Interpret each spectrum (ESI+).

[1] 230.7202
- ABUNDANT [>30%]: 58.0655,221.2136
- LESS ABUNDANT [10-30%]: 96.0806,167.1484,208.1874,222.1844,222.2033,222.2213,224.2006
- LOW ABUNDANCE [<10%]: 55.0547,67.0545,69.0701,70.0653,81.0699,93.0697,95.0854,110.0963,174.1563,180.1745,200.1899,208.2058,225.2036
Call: Not annotated. Observed at 3.7 min.

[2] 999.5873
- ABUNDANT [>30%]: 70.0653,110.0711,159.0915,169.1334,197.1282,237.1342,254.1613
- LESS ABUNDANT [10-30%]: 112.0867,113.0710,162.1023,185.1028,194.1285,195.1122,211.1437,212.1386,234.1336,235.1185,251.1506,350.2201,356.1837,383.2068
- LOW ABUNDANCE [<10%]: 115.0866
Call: Fragments with one fitting formula: 169.1334 C9H17N2O+, 162.1023 C9H12N3+, 159.0915 C10H11N2+, 115.0866 C5H11N2O+, 113.0710 C5H9N2O+, 112.0867 C5H10N3+, 110.0711 C5H8N3+, 70.0653 C4H8N+. Observed at 4.0 min.

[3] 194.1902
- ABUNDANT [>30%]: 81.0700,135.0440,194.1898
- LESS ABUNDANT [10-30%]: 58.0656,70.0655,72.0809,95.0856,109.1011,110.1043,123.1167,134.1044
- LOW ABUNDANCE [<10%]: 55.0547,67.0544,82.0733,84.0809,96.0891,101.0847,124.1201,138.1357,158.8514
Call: Composition C13H24N+; not identified further. Observed at 3.8 min.
Peak formulas, by exact mass: 55.0547 = C4H7+ | 58.0656 = C3H8N+ | 67.0544 = C5H7+ | 70.0655 = C4H8N+ | 72.0809 = C4H10N+ | 81.0700 = C6H9+ | 84.0809 = C5H10N+ | 95.0856 = C7H11+ (C6H13N lost) | 109.1011 = C8H13+ (C5H11N lost) | 123.1167 = C9H15+ (C4H9N lost) | 194.1898 = C13H24N+ precursor
Structure candidates for C13H23N [M+H]+, most likely first: 1-azabicyclo[4.4.4]tetradec-5-ene, C1=C2CCCCN(CCC1)CCCC2 11% | N-[(2E)-3,7-dimethylocta-2,6-dienyl]cyclopropanamine, CC(C)=CCCC(C)=CCNC1CC1 4% | something else 85%

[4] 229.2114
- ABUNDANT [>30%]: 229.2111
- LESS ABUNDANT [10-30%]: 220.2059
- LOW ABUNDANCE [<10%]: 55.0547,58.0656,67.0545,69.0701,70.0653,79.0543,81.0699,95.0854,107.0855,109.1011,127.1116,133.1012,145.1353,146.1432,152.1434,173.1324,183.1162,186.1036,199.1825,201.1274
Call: No annotation. Observed at 3.9 min.

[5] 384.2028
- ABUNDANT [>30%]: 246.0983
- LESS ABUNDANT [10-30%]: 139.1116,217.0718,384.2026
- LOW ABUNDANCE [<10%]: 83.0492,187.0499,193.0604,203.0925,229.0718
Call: Fragments with one fitting formula: 139.1116 C9H15O+. Ranked ion formulas (unconfirmed): C20H34NO2S2+, score 0.12. Observed at 3.8 min.

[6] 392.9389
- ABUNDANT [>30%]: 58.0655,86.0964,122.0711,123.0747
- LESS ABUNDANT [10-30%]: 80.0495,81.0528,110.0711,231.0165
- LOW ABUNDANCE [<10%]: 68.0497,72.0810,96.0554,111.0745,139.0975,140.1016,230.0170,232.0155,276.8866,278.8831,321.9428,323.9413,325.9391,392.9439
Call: Fragments with one fitting formula: 139.0975 C6H11N4+, 122.0711 C6H8N3+, 110.0711 C5H8N3+, 86.0964 C5H12N+, 80.0495 C5H6N+, 72.0810 C4H10N+, 58.0655 C3H8N+. Observed at 3.8 min.

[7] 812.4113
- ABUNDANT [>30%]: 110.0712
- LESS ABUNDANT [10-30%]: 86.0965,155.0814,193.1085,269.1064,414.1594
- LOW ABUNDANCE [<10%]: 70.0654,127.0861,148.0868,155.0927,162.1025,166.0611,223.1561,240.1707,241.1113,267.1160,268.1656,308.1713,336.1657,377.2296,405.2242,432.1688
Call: Fragments with one fitting formula: 162.1025 C9H12N3+, 155.0814 C7H11N2O2+, 110.0712 C5H8N3+, 86.0965 C5H12N+, 70.0654 C4H8N+. Observed at 3.8 min.

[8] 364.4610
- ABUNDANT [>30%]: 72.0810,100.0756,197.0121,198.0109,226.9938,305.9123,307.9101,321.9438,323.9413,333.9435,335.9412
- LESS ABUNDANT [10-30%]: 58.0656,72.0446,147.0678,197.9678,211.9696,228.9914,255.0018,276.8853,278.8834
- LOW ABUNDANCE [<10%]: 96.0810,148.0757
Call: Fragments with one fitting formula: 100.0756 C5H10NO+, 96.0810 C6H10N+, 72.0810 C4H10N+, 72.0446 C3H6NO+, 58.0656 C3H8N+. Observed at 3.7 min.

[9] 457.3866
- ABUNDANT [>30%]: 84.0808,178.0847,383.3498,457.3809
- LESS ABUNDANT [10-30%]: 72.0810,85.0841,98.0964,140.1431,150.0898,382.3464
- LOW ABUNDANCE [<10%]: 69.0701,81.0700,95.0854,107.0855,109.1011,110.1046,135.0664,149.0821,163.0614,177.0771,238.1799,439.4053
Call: Tentative composition C30H50NO2+. What was isolated is the M+1 isotope of that ion. Observed at 3.9 min.

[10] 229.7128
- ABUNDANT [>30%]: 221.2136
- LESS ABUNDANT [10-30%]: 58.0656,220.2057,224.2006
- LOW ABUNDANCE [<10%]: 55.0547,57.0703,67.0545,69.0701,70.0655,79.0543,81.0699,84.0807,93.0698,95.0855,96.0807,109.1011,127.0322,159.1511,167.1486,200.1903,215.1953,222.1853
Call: Unknown. Observed at 3.7 min.

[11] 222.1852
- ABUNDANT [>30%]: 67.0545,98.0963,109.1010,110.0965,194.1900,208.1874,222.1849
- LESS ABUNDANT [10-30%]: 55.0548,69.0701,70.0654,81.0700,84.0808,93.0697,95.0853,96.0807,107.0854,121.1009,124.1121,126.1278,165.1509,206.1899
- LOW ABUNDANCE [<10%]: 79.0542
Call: Composition C14H24NO+; not identified further. Observed at 3.8 min.
Peak formulas, by exact mass: 55.0548 = C4H7+ | 67.0545 = C5H7+ | 69.0701 = C5H9+ | 70.0654 = C4H8N+ | 79.0542 = C6H7+ | 81.0700 = C6H9+ | 84.0808 = C5H10N+ | 93.0697 = C7H9+ | 95.0853 = C7H11+ | 96.0807 = C6H10N+ | 98.0963 = C6H12N+ | 107.0854 = C8H11+ | 109.1010 = C8H13+ | 110.0965 = C7H12N+ | 121.1009 = C9H13+ | 124.1121 = C8H14N+ (C6H10O lost) | 126.1278 = C8H16N+ (C6H8O lost) | 194.1900 = C13H24N+ (CO lost) | 222.1849 = C14H24NO+ precursor

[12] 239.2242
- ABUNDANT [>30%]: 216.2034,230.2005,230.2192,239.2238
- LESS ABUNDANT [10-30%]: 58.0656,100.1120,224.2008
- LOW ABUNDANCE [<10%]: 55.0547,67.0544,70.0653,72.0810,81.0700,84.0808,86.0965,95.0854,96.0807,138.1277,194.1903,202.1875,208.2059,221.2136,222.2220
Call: Fragments with one fitting formula: 100.1120 C6H14N+, 58.0656 C3H8N+. Observed at 3.8 min.

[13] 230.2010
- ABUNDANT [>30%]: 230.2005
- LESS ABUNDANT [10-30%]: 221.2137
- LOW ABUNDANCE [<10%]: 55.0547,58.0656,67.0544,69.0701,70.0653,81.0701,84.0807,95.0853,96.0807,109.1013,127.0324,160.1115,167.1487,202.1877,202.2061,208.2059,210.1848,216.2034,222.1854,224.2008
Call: Unknown. Observed at 3.8 min.

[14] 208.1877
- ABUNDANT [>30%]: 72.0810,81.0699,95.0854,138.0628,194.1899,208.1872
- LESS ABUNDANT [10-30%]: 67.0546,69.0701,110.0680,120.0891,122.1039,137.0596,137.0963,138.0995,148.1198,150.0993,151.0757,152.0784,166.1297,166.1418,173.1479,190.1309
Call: Neutral losses: C3H6 to 166.1418. Observed at 3.8 min.

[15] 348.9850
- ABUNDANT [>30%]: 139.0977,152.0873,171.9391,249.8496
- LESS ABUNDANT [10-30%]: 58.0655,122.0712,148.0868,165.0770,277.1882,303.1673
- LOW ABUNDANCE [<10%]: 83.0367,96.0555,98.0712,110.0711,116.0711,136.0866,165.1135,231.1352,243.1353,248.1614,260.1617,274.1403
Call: Fragments with one fitting formula: 148.0868 C8H10N3+, 139.0977 C6H11N4+, 122.0712 C6H8N3+, 98.0712 C4H8N3+, 58.0655 C3H8N+. Observed at 3.7 min.

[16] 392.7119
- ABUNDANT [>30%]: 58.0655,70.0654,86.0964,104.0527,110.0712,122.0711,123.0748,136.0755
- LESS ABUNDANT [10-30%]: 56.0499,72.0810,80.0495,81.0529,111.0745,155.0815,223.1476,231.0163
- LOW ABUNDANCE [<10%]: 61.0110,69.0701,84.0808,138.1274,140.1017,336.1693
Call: Fragments with one fitting formula: 155.0815 C7H11N2O2+, 138.1274 C9H16N+, 136.0755 C8H10NO+, 122.0711 C6H8N3+, 110.0712 C5H8N3+, 86.0964 C5H12N+, 84.0808 C5H10N+, 80.0495 C5H6N+, 72.0810 C4H10N+, 70.0654 C4H8N+, 69.0701 C5H9+, 58.0655 C3H8N+, 56.0499 C3H6N+. Observed at 3.9 min.

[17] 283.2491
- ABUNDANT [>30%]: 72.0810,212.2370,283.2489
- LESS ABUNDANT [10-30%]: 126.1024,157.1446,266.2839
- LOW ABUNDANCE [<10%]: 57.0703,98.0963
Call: Ranked ion formulas (unconfirmed): C15H31N4O+, score 0.76. Top candidate: [M+H]+ of C15H30N4O. Assuming C15H31N4O+: fragment formulas: 212.2370 C14H30N+, 157.1446 C7H17N4+, 126.1024 C6H12N3+, 98.0963 C6H12N+, 72.0810 C4H10N+. Observed at 3.7 min.

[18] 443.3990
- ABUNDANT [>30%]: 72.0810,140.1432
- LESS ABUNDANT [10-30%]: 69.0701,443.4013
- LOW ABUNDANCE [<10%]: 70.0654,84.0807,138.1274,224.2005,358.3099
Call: Tentatively CC(C)=CCNCCCCN(CC=C(C)C)CC1C(C)=CCC2C(C)(C)C(=O)CCC12C or a related isomer (C29H50N2O, [M+H]+). Observed at 3.9 min.
Peak formulas, by exact mass: 69.0701 = C5H9+ | 70.0654 = C4H8N+ | 72.0810 = C4H10N+ | 140.1432 = C9H18N+ | 224.2005 = C14H26NO+ | 358.3099 = C24H40NO+ (C5H11N lost) | 443.4013 = C29H51N2O+ precursor
Structure candidates for C29H50N2O [M+H]+, most likely first: CC(C)=CCNCCCCN(CC=C(C)C)CC1C(C)=CCC2C(C)(C)C(=O)CCC12C 33% | something else 67%

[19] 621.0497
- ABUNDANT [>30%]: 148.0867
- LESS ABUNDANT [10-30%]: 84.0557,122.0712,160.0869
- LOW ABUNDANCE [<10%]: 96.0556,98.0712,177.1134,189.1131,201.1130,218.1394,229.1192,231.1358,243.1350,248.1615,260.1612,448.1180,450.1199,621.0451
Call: Fragments with one fitting formula: 160.0869 C9H10N3+, 148.0867 C8H10N3+, 122.0712 C6H8N3+, 84.0557 C3H6N3+. Observed at 3.9 min.

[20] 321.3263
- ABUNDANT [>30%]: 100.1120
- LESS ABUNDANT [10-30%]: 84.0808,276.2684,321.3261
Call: C21H41N2+; most likely C21H40N2 as [M+H]+. No structure assigned. Observed at 3.8 min.
Peak formulas, by exact mass: 84.0808 = C5H10N+ | 100.1120 = C6H14N+ | 276.2684 = C19H34N+ (C2H7N lost) | 321.3261 = C21H41N2+ precursor

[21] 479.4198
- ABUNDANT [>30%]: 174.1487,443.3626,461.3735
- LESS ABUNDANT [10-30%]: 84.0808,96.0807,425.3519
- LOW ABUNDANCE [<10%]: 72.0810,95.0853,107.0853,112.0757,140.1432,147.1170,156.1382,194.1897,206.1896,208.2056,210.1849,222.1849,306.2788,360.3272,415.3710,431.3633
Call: Fragments with one fitting formula: 174.1487 C9H20NO2+, 140.1432 C9H18N+, 112.0757 C6H10NO+, 96.0807 C6H10N+, 84.0808 C5H10N+, 72.0810 C4H10N+. Observed at 3.8 min.

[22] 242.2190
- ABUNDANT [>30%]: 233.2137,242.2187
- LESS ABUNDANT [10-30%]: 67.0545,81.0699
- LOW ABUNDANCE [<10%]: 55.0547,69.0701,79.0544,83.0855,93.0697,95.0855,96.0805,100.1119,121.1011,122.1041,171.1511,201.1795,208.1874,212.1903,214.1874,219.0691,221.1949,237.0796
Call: Unassigned. Observed at 3.8 min.

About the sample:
Source given for the study: environmental samples
Mass spectrometer: Q Exactive
Method: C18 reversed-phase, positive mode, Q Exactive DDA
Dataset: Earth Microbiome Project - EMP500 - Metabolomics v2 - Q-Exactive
